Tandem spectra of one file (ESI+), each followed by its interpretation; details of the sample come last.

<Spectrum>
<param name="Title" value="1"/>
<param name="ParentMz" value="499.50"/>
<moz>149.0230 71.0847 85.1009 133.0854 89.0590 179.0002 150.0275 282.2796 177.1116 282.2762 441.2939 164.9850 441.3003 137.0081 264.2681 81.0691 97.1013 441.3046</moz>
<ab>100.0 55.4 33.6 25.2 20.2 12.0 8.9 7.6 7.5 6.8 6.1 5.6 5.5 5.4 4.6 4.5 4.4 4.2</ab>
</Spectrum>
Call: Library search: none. Formula: undetermined. Fragments with one fitting formula: 149.0230 C8H5O3+, 85.1009 C6H13+. It comes off at 867 s.

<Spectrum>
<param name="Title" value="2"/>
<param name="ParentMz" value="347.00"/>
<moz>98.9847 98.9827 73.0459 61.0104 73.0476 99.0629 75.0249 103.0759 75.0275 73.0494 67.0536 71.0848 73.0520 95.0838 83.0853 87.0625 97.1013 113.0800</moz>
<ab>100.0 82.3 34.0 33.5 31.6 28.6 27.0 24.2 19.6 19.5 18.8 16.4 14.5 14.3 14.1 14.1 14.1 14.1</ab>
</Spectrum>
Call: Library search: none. Formula: undetermined. Fragments with one fitting formula: 103.0759 C5H11O2+, 97.1013 C7H13+, 83.0853 C6H11+. It comes off at 892 s.

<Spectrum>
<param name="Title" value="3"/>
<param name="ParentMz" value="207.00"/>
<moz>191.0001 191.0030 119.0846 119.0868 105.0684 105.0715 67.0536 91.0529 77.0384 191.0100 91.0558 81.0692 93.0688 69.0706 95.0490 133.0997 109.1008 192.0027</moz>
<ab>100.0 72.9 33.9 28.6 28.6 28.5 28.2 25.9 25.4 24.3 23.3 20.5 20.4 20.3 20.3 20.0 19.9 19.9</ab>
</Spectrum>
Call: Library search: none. Formula: undetermined. It comes off at 851 s.

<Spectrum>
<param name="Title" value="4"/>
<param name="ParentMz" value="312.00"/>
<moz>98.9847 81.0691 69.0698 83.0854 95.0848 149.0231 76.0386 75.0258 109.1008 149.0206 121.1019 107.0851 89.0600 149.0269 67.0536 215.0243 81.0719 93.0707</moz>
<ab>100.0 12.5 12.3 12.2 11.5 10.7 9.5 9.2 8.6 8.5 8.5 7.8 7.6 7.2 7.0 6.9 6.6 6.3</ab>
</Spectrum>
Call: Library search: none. Formula: undetermined. Fragments with one fitting formula: 149.0231 C8H5O3+, 109.1008 C8H13+, 89.0600 C4H9O2+, 83.0854 C6H11+, 69.0698 C5H9+. It comes off at 873 s.

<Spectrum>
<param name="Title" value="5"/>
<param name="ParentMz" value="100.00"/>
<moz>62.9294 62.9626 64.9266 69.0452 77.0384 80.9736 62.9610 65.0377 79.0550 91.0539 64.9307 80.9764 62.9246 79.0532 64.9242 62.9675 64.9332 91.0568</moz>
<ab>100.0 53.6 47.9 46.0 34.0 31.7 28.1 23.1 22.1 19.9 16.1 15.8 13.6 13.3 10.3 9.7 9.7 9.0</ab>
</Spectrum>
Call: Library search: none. Formula: undetermined. It comes off at 812 s.

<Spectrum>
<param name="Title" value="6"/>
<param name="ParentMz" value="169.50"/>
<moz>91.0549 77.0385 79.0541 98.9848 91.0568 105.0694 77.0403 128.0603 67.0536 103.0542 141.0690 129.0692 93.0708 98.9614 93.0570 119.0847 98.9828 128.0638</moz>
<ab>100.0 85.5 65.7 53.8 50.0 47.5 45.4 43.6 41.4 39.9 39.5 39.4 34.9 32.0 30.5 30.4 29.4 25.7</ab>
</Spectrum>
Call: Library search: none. Formula: undetermined. It comes off at 813 s.

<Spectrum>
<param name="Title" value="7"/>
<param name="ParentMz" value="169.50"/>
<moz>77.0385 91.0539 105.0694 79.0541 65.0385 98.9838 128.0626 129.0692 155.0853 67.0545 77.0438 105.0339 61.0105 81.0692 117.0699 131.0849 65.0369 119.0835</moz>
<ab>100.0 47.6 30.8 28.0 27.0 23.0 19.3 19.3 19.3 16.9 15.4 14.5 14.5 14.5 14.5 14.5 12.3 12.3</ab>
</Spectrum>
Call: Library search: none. Formula: undetermined. It comes off at 843 s.

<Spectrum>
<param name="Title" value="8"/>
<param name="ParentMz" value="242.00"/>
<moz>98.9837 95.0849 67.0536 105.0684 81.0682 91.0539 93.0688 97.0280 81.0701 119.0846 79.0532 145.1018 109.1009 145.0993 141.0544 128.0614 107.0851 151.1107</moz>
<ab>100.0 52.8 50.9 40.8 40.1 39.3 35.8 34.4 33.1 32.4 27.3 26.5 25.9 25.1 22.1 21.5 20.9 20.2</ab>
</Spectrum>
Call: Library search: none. Formula: undetermined. It comes off at 822 s.

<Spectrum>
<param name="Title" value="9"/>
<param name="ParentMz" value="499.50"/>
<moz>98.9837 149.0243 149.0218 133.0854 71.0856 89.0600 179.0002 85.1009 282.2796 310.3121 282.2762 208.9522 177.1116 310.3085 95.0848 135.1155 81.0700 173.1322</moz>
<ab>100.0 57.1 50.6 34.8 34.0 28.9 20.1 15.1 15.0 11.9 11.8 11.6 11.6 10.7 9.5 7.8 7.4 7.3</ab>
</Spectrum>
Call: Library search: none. Formula: undetermined. Fragments with one fitting formula: 173.1322 C13H17+, 89.0600 C4H9O2+, 85.1009 C6H13+, 81.0700 C6H9+, 71.0856 C5H11+. It comes off at 820 s.

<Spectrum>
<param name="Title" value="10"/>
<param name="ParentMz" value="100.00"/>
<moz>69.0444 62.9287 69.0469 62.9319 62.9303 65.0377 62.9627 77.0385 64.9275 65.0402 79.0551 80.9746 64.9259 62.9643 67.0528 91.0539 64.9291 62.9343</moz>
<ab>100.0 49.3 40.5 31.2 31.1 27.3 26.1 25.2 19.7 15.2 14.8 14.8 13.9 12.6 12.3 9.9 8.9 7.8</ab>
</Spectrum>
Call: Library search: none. Formula: undetermined. It comes off at 878 s.

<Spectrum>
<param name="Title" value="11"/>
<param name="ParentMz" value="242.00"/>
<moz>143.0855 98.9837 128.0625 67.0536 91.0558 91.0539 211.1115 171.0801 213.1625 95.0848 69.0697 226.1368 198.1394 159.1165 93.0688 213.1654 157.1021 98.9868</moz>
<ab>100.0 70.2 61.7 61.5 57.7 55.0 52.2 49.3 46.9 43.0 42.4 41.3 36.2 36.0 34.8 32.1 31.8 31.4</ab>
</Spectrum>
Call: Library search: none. Formula: undetermined. It comes off at 851 s.

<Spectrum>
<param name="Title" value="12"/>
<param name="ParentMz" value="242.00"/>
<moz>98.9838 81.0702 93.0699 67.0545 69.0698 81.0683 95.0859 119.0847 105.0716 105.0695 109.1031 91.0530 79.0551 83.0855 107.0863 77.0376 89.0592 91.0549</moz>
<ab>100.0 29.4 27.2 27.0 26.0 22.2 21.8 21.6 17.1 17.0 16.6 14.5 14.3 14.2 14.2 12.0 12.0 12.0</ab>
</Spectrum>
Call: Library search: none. Formula: undetermined. It comes off at 879 s.

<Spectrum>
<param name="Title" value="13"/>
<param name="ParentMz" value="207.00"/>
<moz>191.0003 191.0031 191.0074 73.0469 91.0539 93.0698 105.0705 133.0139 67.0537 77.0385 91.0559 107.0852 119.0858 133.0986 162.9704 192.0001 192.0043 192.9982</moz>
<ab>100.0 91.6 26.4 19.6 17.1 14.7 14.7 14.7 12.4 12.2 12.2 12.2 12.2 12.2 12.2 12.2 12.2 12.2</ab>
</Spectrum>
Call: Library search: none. Formula: undetermined. It comes off at 887 s.

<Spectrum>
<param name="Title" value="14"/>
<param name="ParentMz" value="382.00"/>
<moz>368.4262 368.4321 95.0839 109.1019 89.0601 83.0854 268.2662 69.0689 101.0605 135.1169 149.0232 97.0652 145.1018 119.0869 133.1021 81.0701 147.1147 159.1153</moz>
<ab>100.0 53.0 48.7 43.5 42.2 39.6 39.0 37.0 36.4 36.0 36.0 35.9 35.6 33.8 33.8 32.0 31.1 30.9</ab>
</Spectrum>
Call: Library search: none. Formula: undetermined. Fragments with one fitting formula: 135.1169 C10H15+, 97.0652 C6H9O+, 89.0601 C4H9O2+, 83.0854 C6H11+, 81.0701 C6H9+. It comes off at 819 s.

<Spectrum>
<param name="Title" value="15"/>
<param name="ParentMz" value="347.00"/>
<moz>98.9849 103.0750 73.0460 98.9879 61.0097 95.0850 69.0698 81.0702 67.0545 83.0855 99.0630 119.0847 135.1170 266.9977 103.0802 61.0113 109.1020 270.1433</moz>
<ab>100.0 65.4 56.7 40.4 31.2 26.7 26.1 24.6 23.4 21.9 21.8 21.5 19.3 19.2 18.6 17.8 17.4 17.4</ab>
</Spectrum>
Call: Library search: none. Formula: undetermined. Fragments with one fitting formula: 135.1170 C10H15+, 103.0750 C5H11O2+, 83.0855 C6H11+, 81.0702 C6H9+, 69.0698 C5H9+, 67.0545 C5H7+. It comes off at 846 s.

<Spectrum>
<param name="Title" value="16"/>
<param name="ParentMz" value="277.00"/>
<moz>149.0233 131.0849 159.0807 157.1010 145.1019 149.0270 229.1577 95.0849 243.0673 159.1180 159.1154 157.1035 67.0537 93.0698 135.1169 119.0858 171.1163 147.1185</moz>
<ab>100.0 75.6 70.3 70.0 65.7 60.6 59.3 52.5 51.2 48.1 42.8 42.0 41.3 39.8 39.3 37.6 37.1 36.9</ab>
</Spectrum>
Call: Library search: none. Formula: undetermined. Fragments with one fitting formula: 93.0698 C7H9+. It comes off at 807 s.

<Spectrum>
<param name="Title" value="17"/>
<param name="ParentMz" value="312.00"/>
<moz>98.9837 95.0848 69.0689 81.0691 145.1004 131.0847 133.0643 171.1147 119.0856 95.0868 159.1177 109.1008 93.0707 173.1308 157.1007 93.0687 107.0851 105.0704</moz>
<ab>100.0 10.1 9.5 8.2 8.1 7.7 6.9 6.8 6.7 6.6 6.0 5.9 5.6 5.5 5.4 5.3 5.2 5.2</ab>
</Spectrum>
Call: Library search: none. Formula: undetermined. Fragments with one fitting formula: 105.0704 C8H9+. It comes off at 820 s.

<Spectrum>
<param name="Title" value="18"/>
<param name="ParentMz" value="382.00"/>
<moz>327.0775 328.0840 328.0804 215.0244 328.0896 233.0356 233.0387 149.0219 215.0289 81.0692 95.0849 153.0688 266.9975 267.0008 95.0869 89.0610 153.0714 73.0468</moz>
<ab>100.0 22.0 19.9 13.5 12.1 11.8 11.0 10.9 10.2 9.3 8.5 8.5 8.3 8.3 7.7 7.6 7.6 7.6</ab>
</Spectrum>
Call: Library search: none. Formula: undetermined. It comes off at 863 s.

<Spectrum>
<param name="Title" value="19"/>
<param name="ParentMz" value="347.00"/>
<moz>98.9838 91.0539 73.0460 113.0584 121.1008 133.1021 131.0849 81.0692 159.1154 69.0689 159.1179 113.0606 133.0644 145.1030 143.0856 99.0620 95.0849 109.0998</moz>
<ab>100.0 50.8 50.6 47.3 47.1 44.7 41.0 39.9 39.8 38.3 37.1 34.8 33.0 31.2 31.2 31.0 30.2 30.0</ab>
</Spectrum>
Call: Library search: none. Formula: undetermined. Fragments with one fitting formula: 143.0856 C11H11+, 133.0644 C9H9O+, 121.1008 C9H13+, 91.0539 C7H7+. It comes off at 814 s.

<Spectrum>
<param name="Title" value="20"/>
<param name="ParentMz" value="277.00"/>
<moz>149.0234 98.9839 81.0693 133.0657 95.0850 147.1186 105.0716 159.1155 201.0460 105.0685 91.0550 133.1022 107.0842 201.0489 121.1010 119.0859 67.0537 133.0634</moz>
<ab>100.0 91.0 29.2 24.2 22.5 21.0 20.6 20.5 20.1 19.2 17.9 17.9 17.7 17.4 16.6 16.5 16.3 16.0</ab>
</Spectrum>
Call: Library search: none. Formula: undetermined. It comes off at 836 s.

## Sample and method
Organism listed for the study: Water
Method: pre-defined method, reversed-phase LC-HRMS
Material: drinking water passive sampler extract
Repository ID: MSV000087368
